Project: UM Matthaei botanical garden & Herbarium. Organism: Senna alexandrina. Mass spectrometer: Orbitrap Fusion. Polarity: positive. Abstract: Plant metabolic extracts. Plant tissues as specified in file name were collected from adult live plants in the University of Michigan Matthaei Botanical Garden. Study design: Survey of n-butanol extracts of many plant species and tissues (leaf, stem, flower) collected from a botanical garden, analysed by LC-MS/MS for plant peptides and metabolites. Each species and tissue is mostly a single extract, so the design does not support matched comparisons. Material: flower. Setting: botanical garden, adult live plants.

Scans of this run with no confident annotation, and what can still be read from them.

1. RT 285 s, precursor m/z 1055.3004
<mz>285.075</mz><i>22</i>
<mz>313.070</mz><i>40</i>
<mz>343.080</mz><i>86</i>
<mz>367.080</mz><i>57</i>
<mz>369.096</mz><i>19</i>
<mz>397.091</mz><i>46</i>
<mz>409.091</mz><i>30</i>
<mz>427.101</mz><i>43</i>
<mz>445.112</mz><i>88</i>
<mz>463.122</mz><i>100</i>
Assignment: Tentative composition C45H60KO26+. This ion alone may not settle the call.

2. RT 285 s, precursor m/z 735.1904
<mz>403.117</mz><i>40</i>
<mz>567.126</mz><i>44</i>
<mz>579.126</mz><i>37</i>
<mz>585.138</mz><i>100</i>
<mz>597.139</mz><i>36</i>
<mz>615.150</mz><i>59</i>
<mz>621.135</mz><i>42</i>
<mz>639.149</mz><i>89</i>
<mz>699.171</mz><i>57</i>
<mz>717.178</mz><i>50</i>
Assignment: Likely formula C37H34O16 ([M+H]+, ion C37H35O16+).
Assigned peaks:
- m/z 403.117 C24H19O6+
- m/z 585.138 C32H25O11+
- m/z 597.139 C33H25O11+
- m/z 615.150 C33H27O12+
- m/z 639.149 C35H27O12+ (C2H8O4 lost)
- m/z 699.171 C37H31O14+ (2 H2O lost)

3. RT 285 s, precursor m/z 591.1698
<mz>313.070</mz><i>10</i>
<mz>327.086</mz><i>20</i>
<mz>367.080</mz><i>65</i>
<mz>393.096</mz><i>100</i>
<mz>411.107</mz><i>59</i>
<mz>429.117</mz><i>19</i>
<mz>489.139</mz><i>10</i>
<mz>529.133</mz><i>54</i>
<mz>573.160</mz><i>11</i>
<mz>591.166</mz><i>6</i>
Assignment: Likely formula C28H30O14 ([M+H]+, ion C28H31O14+). Class: Flavonoids.
Assigned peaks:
- m/z 313.070 C17H13O6+
- m/z 327.086 C18H15O6+
- m/z 367.080 C20H15O7+
- m/z 393.096 C22H17O7+
- m/z 411.107 C22H19O8+
- m/z 429.117 C22H21O9+
- m/z 489.139 C24H25O11+
- m/z 529.133 C26H25O12+ (C2H6O2 lost)
- m/z 573.160 C28H29O13+ (H2O lost)
- m/z 591.166 C28H31O14+ (precursor)

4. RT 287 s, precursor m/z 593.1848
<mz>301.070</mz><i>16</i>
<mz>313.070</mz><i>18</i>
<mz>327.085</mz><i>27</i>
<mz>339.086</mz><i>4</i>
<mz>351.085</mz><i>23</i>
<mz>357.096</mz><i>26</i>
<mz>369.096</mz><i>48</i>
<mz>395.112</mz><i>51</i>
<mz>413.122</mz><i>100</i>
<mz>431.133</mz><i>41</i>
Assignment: Likely formula C28H32O14 ([M+H]+, ion C28H33O14+). Class: Flavonoids.
Candidates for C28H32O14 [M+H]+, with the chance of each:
- 0.18 COc1cc(-c2cc(=O)c3c(O)c(C4CC(O)C(O)C(C)O4)c(OC4OC(CO)C(O)C(O)C4O)cc3o2)ccc1O
- 0.05 Torosaflavone B 3'-O-glucopyranoside, COc1ccc(-c2cc(=O)c3c(O)c(C4CC(O)C(O)C(C)O4)c(O)cc3o2)cc1OC1OC(CO)C(O)C(O)C1O
- 0.77 none of these
Assigned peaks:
- m/z 301.070 C16H13O6+
- m/z 313.070 C17H13O6+
- m/z 327.085 C18H15O6+
- m/z 339.086 C19H15O6+
- m/z 351.085 C20H15O6+
- m/z 357.096 C19H17O7+
- m/z 369.096 C20H17O7+
- m/z 395.112 C22H19O7+
- m/z 413.122 C22H21O8+
- m/z 431.133 C22H23O9+

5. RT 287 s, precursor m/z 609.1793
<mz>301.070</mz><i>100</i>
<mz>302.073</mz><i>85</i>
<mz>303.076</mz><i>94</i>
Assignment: [M+H]+ of C28H32O15; a weak lead is Diosmin, COc1ccc(-c2cc(=O)c3c(O)cc(OC4OC(COC5OC(C)C(O)C(O)C5O)C(O)C(O)C4O)cc3o2)cc1O or something close to it. Class: Flavonoids.
Candidates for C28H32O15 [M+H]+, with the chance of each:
- 0.52 Diosmin, COc1ccc(-c2cc(=O)c3c(O)cc(OC4OC(COC5OC(C)C(O)C(O)C5O)C(O)C(O)C4O)cc3o2)cc1O
- 0.09 COc1ccc(-c2oc3cc(OC4OC(CO)C(O)C(O)C4OC4OC(C)C(O)C(O)C4O)cc(O)c3c(=O)c2O)cc1
- 0.06 Diosmetin-7-O-neohesperidoside, COc1ccc(-c2cc(=O)c3c(O)cc(OC4OC(CO)C(O)C(O)C4OC4OC(C)C(O)C(O)C4O)cc3o2)cc1O
- 0.04 Rhamnocitrin 3-rutinoside, COc1cc(O)c2c(=O)c(OC3OC(COC4OC(C)C(O)C(O)C4O)C(O)C(O)C3O)c(-c3ccc(O)cc3)oc2c1
- 0.29 none of these
Assigned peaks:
- m/z 301.070 C16H13O6+

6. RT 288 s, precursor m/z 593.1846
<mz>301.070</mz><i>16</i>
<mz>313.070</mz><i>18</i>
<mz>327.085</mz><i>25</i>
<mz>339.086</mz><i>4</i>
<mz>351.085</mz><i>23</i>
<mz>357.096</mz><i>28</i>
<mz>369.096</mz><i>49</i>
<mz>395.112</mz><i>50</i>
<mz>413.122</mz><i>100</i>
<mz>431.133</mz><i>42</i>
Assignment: Likely formula C28H32O14 ([M+H]+, ion C28H33O14+). Class: Flavonoids.
Candidates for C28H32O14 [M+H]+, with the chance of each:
- 0.18 COc1cc(-c2cc(=O)c3c(O)c(C4CC(O)C(O)C(C)O4)c(OC4OC(CO)C(O)C(O)C4O)cc3o2)ccc1O
- 0.05 Torosaflavone B 3'-O-glucopyranoside, COc1ccc(-c2cc(=O)c3c(O)c(C4CC(O)C(O)C(C)O4)c(O)cc3o2)cc1OC1OC(CO)C(O)C(O)C1O
- 0.77 none of these
Assigned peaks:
- m/z 301.070 C16H13O6+
- m/z 313.070 C17H13O6+
- m/z 327.085 C18H15O6+
- m/z 339.086 C19H15O6+
- m/z 351.085 C20H15O6+
- m/z 357.096 C19H17O7+
- m/z 369.096 C20H17O7+
- m/z 395.112 C22H19O7+
- m/z 413.122 C22H21O8+
- m/z 431.133 C22H23O9+

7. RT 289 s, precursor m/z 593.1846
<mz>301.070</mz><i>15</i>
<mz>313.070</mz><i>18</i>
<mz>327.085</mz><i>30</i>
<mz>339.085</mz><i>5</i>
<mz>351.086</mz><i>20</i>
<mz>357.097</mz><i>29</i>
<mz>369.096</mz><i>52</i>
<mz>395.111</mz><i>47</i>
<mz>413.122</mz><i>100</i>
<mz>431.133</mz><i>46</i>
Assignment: Likely formula C28H32O14 ([M+H]+, ion C28H33O14+). Class: Flavonoids.
Candidates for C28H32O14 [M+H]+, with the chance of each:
- 0.18 COc1cc(-c2cc(=O)c3c(O)c(C4CC(O)C(O)C(C)O4)c(OC4OC(CO)C(O)C(O)C4O)cc3o2)ccc1O
- 0.05 Torosaflavone B 3'-O-glucopyranoside, COc1ccc(-c2cc(=O)c3c(O)c(C4CC(O)C(O)C(C)O4)c(O)cc3o2)cc1OC1OC(CO)C(O)C(O)C1O
- 0.77 none of these
Assigned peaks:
- m/z 301.070 C16H13O6+
- m/z 313.070 C17H13O6+
- m/z 327.085 C18H15O6+
- m/z 339.085 C19H15O6+
- m/z 351.086 C20H15O6+
- m/z 357.097 C19H17O7+
- m/z 369.096 C20H17O7+
- m/z 395.111 C22H19O7+
- m/z 413.122 C22H21O8+
- m/z 431.133 C22H23O9+

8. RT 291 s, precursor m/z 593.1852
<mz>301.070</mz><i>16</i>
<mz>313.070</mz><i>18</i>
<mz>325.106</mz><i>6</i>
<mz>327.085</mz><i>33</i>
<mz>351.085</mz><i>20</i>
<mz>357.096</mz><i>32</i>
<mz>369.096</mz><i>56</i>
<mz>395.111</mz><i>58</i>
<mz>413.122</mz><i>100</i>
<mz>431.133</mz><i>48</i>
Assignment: Likely formula C28H32O14 ([M+H]+, ion C28H33O14+). Class: Flavonoids.
Candidates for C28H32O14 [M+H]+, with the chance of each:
- 0.18 COc1cc(-c2cc(=O)c3c(O)c(C4CC(O)C(O)C(C)O4)c(OC4OC(CO)C(O)C(O)C4O)cc3o2)ccc1O
- 0.05 Torosaflavone B 3'-O-glucopyranoside, COc1ccc(-c2cc(=O)c3c(O)c(C4CC(O)C(O)C(C)O4)c(O)cc3o2)cc1OC1OC(CO)C(O)C(O)C1O
- 0.77 none of these
Assigned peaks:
- m/z 301.070 C16H13O6+
- m/z 313.070 C17H13O6+
- m/z 325.106 C19H17O5+
- m/z 327.085 C18H15O6+
- m/z 351.085 C20H15O6+
- m/z 357.096 C19H17O7+
- m/z 369.096 C20H17O7+
- m/z 413.122 C22H21O8+
- m/z 431.133 C22H23O9+

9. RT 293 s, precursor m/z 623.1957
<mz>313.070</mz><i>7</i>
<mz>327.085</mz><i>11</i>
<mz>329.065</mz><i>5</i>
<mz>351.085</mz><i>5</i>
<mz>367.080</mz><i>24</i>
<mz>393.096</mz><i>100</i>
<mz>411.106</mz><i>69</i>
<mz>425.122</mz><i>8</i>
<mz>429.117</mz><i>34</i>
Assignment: Likely formula C29H34O15 ([M+H]+, ion C29H35O15+). Class: Flavonoids.
Assigned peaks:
- m/z 313.070 C17H13O6+
- m/z 327.085 C18H15O6+
- m/z 329.065 C17H13O7+
- m/z 351.085 C20H15O6+
- m/z 367.080 C20H15O7+
- m/z 411.106 C22H19O8+
- m/z 425.122 C23H21O8+
- m/z 429.117 C22H21O9+

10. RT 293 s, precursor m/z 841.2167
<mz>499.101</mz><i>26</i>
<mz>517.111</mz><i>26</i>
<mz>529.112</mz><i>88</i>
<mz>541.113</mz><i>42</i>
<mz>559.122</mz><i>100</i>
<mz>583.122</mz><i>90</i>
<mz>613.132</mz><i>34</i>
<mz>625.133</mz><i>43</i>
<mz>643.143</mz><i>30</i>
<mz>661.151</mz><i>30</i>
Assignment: Neutral losses: C6H12O6 to 661.151, C12H20O10 to 517.111. No formula scored well. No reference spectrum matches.

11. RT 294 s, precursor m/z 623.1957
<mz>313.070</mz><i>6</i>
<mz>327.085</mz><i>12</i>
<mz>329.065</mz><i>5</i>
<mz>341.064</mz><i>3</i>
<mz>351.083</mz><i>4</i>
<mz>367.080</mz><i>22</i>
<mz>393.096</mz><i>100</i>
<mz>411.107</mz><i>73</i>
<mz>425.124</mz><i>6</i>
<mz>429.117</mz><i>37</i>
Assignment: Likely formula C29H34O15 ([M+H]+, ion C29H35O15+). Class: Flavonoids.
Assigned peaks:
- m/z 313.070 C17H13O6+
- m/z 329.065 C17H13O7+
- m/z 367.080 C20H15O7+
- m/z 411.107 C22H19O8+
- m/z 425.124 C23H21O8+
- m/z 429.117 C22H21O9+

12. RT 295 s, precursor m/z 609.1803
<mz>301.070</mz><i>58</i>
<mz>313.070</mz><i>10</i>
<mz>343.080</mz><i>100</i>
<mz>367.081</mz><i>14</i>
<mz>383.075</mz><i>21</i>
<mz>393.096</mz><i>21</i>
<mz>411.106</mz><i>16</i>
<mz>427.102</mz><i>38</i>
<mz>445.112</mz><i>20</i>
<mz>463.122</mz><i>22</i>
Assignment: [M+H]+ of C28H32O15; a weak lead is COc1cc2oc(-c3ccc(O)c(O)c3)cc(=O)c2c(O)c1C1OC(CO)C(O)C(O)C1OC1OC(C)C(O)C(O)C1O or something close to it. Class: Flavonoids.
Assigned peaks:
- m/z 301.070 C16H13O6+
- m/z 313.070 C17H13O6+
- m/z 343.080 C18H15O7+
- m/z 367.081 C20H15O7+
- m/z 383.075 C20H15O8+
- m/z 411.106 C22H19O8+
- m/z 427.102 C22H19O9+
- m/z 445.112 C22H21O10+
- m/z 463.122 C22H23O11+

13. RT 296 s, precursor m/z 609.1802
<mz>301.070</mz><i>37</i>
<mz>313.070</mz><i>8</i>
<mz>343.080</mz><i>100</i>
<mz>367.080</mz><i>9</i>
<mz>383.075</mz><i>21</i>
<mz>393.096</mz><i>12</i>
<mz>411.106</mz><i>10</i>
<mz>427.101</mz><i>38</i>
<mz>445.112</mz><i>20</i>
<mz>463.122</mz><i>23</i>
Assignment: [M+H]+ of C28H32O15; a weak lead is COc1cc(-c2cc(=O)c3c(O)c(C4OC(CO)C(O)C(O)C4OC4OC(C)C(O)C(O)C4O)c(O)cc3o2)ccc1O or something close to it. Class: Flavonoids.
Assigned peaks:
- m/z 301.070 C16H13O6+
- m/z 313.070 C17H13O6+
- m/z 343.080 C18H15O7+
- m/z 367.080 C20H15O7+
- m/z 383.075 C20H15O8+
- m/z 411.106 C22H19O8+
- m/z 427.101 C22H19O9+
- m/z 445.112 C22H21O10+
- m/z 463.122 C22H23O11+

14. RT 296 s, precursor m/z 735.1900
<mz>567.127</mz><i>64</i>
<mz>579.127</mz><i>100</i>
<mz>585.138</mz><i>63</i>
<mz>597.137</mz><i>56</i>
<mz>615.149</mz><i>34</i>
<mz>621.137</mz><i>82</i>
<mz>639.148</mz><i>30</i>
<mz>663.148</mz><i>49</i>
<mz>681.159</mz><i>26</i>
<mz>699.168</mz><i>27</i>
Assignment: Likely formula C37H34O16 ([M+H]+, ion C37H35O16+).
Assigned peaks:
- m/z 567.127 C32H23O10+
- m/z 585.138 C32H25O11+
- m/z 597.137 C33H25O11+
- m/z 615.149 C33H27O12+
- m/z 621.137 C35H25O11+
- m/z 639.148 C35H27O12+ (C2H8O4 lost)
- m/z 663.148 C37H27O12+ (H8O4 lost)
- m/z 681.159 C37H29O13+ (3 H2O lost)

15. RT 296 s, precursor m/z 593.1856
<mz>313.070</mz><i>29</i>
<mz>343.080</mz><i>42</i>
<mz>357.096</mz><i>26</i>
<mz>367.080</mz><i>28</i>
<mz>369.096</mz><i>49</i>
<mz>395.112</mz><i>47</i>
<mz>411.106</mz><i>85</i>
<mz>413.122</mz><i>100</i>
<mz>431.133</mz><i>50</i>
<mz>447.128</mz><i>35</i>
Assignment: Likely formula C28H32O14 ([M+H]+, ion C28H33O14+). Class: Flavonoids.
Candidates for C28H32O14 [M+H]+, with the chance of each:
- 0.18 COc1cc(-c2cc(=O)c3c(O)c(C4CC(O)C(O)C(C)O4)c(OC4OC(CO)C(O)C(O)C4O)cc3o2)ccc1O
- 0.05 Torosaflavone B 3'-O-glucopyranoside, COc1ccc(-c2cc(=O)c3c(O)c(C4CC(O)C(O)C(C)O4)c(O)cc3o2)cc1OC1OC(CO)C(O)C(O)C1O
- 0.77 none of these
Assigned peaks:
- m/z 313.070 C17H13O6+
- m/z 343.080 C18H15O7+
- m/z 357.096 C19H17O7+
- m/z 367.080 C20H15O7+
- m/z 369.096 C20H17O7+
- m/z 395.112 C22H19O7+
- m/z 411.106 C22H19O8+
- m/z 413.122 C22H21O8+
- m/z 431.133 C22H23O9+
- m/z 447.128 C22H23O10+
